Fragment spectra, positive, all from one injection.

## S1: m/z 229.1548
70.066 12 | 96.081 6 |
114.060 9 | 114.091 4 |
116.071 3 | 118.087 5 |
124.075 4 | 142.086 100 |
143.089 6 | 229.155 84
Tentatively Tmap, CC(C(=O)N1CCCC1C(=O)[O-])[N+](C)(C)C (C11H21N2O3, [M]+). (p = 0.69). Retention time: 0.3 min.
Candidates, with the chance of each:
  Tmap, CC(C(=O)N1CCCC1C(=O)[O-])[N+](C)(C)C as [M]+ 69%
  C[N+](C)(C)CCC(=O)N1CCCC1C(=O)O as [M]+ (in silico) 3%
  none of these 28%

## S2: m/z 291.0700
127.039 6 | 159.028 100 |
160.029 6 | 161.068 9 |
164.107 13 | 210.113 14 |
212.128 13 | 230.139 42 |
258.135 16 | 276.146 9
Mass differences fit C5H8O4 to 159.028. [M+Na]+ of C10H12N4O5, probably Inosine, O=c1nc[nH]c2c1ncn2C1OC(CO)C(O)C1O. (p = 0.75). Retention time: 0.4 min.
Candidates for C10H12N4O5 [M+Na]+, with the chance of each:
  Inosine, O=c1nc[nH]c2c1ncn2C1OC(CO)C(O)C1O 75%
  none of these 25%

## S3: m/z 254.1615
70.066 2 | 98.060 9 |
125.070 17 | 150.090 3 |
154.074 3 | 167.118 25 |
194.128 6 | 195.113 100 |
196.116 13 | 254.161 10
Tentatively Verpacamide A, NC(N)=NCCCC1NC(=O)C2CCCN2C1=O or a related isomer (C11H19N5O2, [M+H]+). (p = 0.68). Retention time: 0.5 min.
Candidates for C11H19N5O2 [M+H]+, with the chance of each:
  Verpacamide A, NC(N)=NCCCC1NC(=O)C2CCCN2C1=O 68%
  none of these 32%

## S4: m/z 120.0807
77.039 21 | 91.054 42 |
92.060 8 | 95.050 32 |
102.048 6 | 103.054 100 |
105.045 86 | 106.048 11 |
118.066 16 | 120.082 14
Mass differences fit NH3 to 103.054. Composition C8H10N+; not identified further. A better scan would help confirm this. (p = 0.98). Retention time: 0.5 min.

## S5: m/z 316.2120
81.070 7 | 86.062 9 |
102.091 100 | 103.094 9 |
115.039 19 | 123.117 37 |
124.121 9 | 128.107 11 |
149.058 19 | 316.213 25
Likely formula C16H29NO5 ([M+H]+, ion C16H30NO5+). (p = 0.89). Retention time: 2.7 min.
Candidates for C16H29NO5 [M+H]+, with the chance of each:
  COC(=O)CCC(=O)OCCN1C(C)(C)CC(O)CC1(C)C 11%
  CC1(C)CC(OC(=O)CCCC(=O)O)CC(C)(C)N1CCO (in silico) 3%
  COC(=O)CCC(=O)OC1CC(C)(C)N(CCO)C(C)(C)C1 (in silico) 3%
  none of these 83%

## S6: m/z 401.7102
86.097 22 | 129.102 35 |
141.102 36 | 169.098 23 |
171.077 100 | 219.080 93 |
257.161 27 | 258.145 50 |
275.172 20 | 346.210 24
By mass alone: 171.077 C7H11N2O3+, 141.102 C7H13N2O+, 86.097 C5H12N+. Often a marker: 86.097 (leucine or isoleucine immonium); isomers are possible. Retention time: 3.0 min.

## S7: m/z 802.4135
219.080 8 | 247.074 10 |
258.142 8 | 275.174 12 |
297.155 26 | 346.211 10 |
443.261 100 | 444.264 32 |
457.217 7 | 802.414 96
Tentatively CCC(C)C(NC(=O)C(CCSC)NC(=O)C(N)CC(=O)O)C(=O)N1CCCC1C(=O)NC(C)C(=O)NC(CCC(N)=O)C(=O)NC(CCCCN)C(=O)O or a related isomer (C34H59N9O11S, [M+H]+). (p = 0.53). Retention time: 3.0 min.
Candidates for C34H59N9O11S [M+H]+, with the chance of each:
  CCC(C)C(NC(=O)C(CCSC)NC(=O)C(N)CC(=O)O)C(=O)N1CCCC1C(=O)NC(C)C(=O)NC(CCC(N)=O)C(=O)NC(CCCCN)C(=O)O 53%
  none of these 47%

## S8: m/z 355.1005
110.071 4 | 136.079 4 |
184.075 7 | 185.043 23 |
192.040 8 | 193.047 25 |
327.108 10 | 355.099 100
Mass differences fit C6H10O5 to 193.047. Likely formula C14H20O9 ([M+Na]+, ion C14H20NaO9+). Retention time: 3.5 min.

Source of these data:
Source given for the study: food metagenome
Instrument: maXis
Method: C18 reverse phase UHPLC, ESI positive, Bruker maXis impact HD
Setting: solid material, frozen
Extract: ethanol-water (19:1)
Material: Meat_sticks_baby_food_NS_as_to_type_of_meat
Title: GFOP - Food - Beverage - Data set 1
